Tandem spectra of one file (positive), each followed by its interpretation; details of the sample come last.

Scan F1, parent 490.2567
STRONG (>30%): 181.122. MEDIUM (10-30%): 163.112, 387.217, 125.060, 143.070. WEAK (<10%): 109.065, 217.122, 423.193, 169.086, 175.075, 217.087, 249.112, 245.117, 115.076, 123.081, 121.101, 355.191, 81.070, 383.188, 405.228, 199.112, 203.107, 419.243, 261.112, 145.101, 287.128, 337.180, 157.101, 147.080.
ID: By mass alone: 169.086 C9H13O3+, 163.112 C11H15O+, 143.070 C7H11O3+, 125.060 C7H9O2+, 115.076 C6H11O2+, 109.065 C7H9O+. Tentative formulas, best first: C23H41NO8P+, score 0.20. Eluted at 594 s.

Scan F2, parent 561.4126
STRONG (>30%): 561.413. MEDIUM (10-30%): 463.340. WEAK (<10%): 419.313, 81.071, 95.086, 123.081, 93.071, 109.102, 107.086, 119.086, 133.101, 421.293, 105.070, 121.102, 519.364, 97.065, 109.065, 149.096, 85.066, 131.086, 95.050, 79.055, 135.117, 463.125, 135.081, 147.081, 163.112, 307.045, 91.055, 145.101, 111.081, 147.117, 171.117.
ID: By mass alone: 119.086 C9H11+, 109.102 C8H13+, 107.086 C8H11+, 105.070 C8H9+. Eluted at 595 s.

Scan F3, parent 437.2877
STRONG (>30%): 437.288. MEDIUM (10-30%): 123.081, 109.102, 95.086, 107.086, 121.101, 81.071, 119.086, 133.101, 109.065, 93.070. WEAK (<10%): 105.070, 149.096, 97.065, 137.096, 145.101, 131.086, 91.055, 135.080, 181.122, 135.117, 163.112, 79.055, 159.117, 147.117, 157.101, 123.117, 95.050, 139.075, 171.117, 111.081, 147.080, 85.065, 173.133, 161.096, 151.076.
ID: By mass alone: 149.096 C10H13O+, 119.086 C9H11+, 109.102 C8H13+, 109.065 C7H9O+, 107.086 C8H11+, 105.070 C8H9+, 95.086 C7H11+, 93.070 C7H9+. Eluted at 602 s.

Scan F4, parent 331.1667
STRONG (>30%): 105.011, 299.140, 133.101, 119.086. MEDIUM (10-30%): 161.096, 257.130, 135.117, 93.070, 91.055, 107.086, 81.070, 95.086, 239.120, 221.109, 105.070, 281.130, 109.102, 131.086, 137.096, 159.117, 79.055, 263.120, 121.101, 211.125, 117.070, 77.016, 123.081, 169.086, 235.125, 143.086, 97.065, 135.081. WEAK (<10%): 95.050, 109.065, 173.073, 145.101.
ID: Mass differences fit CH4O to 299.140. By mass alone: 161.096 C11H13O+, 135.117 C10H15+, 119.086 C9H11+, 107.086 C8H11+, 95.086 C7H11+, 93.070 C7H9+, 91.055 C7H7+, 81.070 C6H9+. Eluted at 602 s.

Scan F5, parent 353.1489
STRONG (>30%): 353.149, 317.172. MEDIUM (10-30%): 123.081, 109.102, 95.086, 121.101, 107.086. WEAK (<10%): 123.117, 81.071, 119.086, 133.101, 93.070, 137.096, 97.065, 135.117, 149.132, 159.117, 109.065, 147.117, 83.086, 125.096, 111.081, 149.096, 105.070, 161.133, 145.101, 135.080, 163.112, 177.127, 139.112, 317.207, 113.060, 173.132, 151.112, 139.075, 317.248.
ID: Mass differences fit HCl to 317.172. Peaks explained: 317.172 C17H26NaO4+, 123.117 C9H15+, 109.102 C8H13+, 107.086 C8H11+, 95.086 C7H11+, 81.071 C6H9+. Likely formula C17H27ClO4 ([M+Na]+, ion C17H27ClNaO4+). Confidence 0.77. Eluted at 603 s.

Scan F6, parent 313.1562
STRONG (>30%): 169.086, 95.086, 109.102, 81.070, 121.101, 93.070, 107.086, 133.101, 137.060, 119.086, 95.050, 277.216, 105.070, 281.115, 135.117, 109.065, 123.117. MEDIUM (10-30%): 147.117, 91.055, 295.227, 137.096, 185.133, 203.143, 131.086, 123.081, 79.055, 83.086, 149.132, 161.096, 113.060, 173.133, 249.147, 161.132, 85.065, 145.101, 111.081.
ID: Tentative formulas, best first: C16H26O4P+, score 0.59. Top candidate: [M+H]+ of C16H25O4P. Under C16H26O4P+: peaks explained: 109.102 C8H13+, 95.086 C7H11+, 81.070 C6H9+. Eluted at 603 s.

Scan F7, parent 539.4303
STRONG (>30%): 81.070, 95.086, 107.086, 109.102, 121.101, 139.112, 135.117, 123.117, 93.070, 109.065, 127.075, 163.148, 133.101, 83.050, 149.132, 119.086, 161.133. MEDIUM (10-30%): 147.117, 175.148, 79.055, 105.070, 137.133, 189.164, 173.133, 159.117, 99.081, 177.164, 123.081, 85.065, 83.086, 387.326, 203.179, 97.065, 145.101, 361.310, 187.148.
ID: By mass alone: 139.112 C9H15O+, 135.117 C10H15+, 123.117 C9H15+, 109.102 C8H13+, 107.086 C8H11+, 95.086 C7H11+, 93.070 C7H9+, 81.070 C6H9+. Eluted at 606 s.

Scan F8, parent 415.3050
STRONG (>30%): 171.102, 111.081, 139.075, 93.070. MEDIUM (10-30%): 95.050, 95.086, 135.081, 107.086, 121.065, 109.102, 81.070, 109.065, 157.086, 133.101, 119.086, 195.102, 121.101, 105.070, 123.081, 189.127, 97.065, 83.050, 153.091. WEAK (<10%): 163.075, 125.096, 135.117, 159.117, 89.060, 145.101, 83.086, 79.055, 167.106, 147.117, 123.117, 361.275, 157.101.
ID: Peaks explained: 171.102 C9H15O3+, 139.075 C8H11O2+, 111.081 C7H11O+, 95.086 C7H11+, 95.050 C6H7O+, 93.070 C7H9+. Tentative composition C23H43O6+. Confidence 0.61. Eluted at 607 s.

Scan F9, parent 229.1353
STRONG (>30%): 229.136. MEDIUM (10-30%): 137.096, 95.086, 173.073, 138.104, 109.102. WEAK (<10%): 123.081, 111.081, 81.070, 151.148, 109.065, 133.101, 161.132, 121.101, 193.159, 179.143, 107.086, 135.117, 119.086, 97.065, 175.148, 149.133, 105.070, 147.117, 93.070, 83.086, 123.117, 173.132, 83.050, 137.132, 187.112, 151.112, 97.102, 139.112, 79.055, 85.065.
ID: Mass differences fit HCl to 193.159, C4H8 to 173.073. Peaks explained: 173.073 C9H14ClO+, 137.096 C9H13O+, 95.086 C7H11+. Likely formula C13H21ClO ([M+H]+, ion C13H22ClO+). Confidence 0.83. Eluted at 607 s.

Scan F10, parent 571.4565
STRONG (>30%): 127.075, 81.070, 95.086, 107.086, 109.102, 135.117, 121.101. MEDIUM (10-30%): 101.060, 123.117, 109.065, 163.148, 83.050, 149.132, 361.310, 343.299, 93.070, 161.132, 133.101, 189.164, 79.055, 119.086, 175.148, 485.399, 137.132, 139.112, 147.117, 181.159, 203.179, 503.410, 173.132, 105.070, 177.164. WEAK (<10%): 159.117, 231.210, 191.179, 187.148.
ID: By mass alone: 135.117 C10H15+, 127.075 C7H11O2+, 123.117 C9H15+, 109.102 C8H13+, 107.086 C8H11+, 101.060 C5H9O2+, 95.086 C7H11+, 81.070 C6H9+. Eluted at 608 s.

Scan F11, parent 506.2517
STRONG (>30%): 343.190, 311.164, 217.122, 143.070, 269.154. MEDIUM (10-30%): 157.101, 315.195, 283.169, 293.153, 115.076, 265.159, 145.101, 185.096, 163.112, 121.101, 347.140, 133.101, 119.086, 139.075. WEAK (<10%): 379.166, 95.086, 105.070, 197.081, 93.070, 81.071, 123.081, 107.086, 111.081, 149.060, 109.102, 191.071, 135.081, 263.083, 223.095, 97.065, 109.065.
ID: By mass alone: 163.112 C11H15O+, 157.101 C12H13+, 143.070 C7H11O3+, 139.075 C8H11O2+, 119.086 C9H11+, 115.076 C6H11O2+, 105.070 C8H9+, 95.086 C7H11+. Eluted at 612 s.

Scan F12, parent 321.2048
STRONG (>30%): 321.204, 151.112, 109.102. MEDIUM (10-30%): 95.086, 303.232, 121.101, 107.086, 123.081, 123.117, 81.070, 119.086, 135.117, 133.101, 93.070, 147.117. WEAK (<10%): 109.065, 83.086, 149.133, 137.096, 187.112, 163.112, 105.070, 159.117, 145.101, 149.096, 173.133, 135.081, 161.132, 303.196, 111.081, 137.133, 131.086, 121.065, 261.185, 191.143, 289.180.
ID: Fragments: 151.112 C10H15O+, 109.102 C8H13+, 107.086 C8H11+, 95.086 C7H11+. Tentative composition C17H30NaO4+. Confidence 0.59. Eluted at 615 s.

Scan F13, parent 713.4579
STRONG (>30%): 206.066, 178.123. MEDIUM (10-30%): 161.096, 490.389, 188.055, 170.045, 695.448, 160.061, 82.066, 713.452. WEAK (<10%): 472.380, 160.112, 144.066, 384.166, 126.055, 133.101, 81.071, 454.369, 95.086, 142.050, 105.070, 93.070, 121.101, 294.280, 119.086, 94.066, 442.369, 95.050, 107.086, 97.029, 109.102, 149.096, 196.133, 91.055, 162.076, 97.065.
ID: Mass differences fit H2O to 695.448. Fragment formulas: 206.066 C7H12NO6+, 178.123 C11H16NO+, 161.096 C11H13O+. Tentative composition C37H65N2O11+. Confidence 0.79. Eluted at 619 s.

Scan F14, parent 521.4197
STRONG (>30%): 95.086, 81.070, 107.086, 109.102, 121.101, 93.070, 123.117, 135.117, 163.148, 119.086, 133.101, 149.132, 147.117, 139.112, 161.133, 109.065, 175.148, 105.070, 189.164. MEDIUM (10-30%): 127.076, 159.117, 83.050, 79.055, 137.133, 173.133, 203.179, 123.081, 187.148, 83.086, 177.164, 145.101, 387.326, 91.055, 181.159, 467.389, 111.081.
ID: Mass differences fit 3 H2O to 467.389. Fragments: 109.102 C8H13+, 107.086 C8H11+, 95.086 C7H11+, 81.070 C6H9+. Likely formula C32H56O5 ([M+H]+, ion C32H57O5+). Confidence 0.84. Eluted at 621 s.

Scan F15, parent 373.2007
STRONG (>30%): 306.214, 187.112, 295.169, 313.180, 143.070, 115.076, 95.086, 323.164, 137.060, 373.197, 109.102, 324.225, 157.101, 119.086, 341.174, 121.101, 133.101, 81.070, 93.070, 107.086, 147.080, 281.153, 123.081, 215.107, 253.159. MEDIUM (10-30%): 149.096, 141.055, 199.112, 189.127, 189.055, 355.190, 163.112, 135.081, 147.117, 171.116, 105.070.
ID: Mass differences fit CH4O to 341.174, C2H4O2 to 313.180. Fragments: 313.180 C20H25O3+, 295.169 C20H23O2+, 187.112 C13H15O+, 143.070 C7H11O3+. Ion formula C22H29O5+; adduct and structure open. Confidence 0.99. Eluted at 626 s.

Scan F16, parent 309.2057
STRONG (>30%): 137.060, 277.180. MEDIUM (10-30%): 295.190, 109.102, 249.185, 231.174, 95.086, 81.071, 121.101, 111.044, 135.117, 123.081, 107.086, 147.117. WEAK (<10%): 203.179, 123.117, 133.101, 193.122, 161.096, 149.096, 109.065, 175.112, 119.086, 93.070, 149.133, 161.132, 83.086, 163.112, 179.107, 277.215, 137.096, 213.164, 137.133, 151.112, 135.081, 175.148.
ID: Mass differences fit CH4O to 277.180, C2H4O2 to 249.185. Fragment formulas: 295.190 C17H27O4+, 277.180 C17H25O3+, 137.060 C8H9O2+. Likely formula C18H28O4 ([M+H]+, ion C18H29O4+). Confidence 0.79. Eluted at 631 s.

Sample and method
Source given for the study: environmental samples
MS platform: Q Exactive
Extract: PPL solid-phase extraction
Material: seawater dissolved organic matter
Method: positive mode
Title: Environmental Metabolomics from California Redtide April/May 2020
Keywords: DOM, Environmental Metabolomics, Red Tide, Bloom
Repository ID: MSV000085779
